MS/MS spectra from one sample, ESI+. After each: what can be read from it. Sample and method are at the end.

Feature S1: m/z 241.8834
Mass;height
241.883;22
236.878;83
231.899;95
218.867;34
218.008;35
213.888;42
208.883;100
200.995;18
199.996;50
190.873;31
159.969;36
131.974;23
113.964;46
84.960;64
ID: Likely inorganic or metal-containing ion. tR 12.3 min.

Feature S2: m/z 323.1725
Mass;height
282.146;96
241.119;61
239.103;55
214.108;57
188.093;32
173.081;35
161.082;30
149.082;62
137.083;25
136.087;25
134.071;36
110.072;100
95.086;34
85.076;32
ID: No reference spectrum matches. No formula scored well. By mass alone: 173.081 C8H13O4+, 149.082 C7H9N4+, 137.083 C6H9N4+, 136.087 C7H10N3+, 134.071 C7H8N3+, 110.072 C5H8N3+, 95.086 C7H11+, 85.076 C4H9N2+. Possible markers: 110.072 (histidine immonium). tR 11.8 min.

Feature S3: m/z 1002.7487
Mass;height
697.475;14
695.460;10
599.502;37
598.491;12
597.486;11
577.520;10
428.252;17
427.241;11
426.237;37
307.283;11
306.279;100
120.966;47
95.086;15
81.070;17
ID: Tentative composition C59H105NO9P+. This ion alone may not settle the call. tR 12.0 min.
Peak formulas, by exact mass: m/z 81.070 C6H9+; m/z 95.086 C7H11+; m/z 306.279 C20H36NO+; m/z 577.520 C37H69O4+; m/z 597.486 C32H70O7P+; m/z 599.502 C39H67O4+

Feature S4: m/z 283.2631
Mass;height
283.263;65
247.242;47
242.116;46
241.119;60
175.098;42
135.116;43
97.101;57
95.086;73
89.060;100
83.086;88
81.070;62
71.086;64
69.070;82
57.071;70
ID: Tentatively the lipid FA 18:1 (C18H34O2, [M+H]+). tR 11.9 min.
Peak formulas, by exact mass: m/z 57.071 C4H9+; m/z 69.070 C5H9+; m/z 71.086 C5H11+; m/z 81.070 C6H9+; m/z 83.086 C6H11+; m/z 95.086 C7H11+ (C11H24O2 lost); m/z 97.101 C7H13+ (C11H22O2 lost); m/z 135.116 C10H15+ (C8H20O2 lost); m/z 247.242 C18H31+ (2 H2O lost); m/z 283.263 precursor

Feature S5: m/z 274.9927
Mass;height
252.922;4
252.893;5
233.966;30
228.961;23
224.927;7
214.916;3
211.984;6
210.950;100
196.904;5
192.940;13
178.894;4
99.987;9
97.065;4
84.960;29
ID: Likely inorganic or metal-containing ion. tR 12.2 min.

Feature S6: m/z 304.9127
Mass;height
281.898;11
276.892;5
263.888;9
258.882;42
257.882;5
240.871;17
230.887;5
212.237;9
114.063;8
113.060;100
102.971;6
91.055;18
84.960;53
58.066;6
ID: Likely inorganic or metal-containing ion. tR 12.2 min.

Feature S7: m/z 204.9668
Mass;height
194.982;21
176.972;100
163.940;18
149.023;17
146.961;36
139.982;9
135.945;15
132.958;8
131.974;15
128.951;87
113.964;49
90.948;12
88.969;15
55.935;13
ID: Likely inorganic or metal-containing ion. tR 12.5 min.

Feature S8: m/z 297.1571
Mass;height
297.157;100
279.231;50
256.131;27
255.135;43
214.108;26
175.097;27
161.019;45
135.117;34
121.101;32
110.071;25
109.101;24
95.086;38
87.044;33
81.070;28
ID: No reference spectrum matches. No formula scored well. By mass alone: 135.117 C10H15+, 121.101 C9H13+, 110.071 C5H8N3+, 109.101 C8H13+, 95.086 C7H11+, 87.044 C4H7O2+, 81.070 C6H9+. Possible markers: 110.071 (histidine immonium). tR 11.9 min.

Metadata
Instrument: Q Exactive
Method: C18 positive ESI Q Exactive Plus
Run type: standard
Data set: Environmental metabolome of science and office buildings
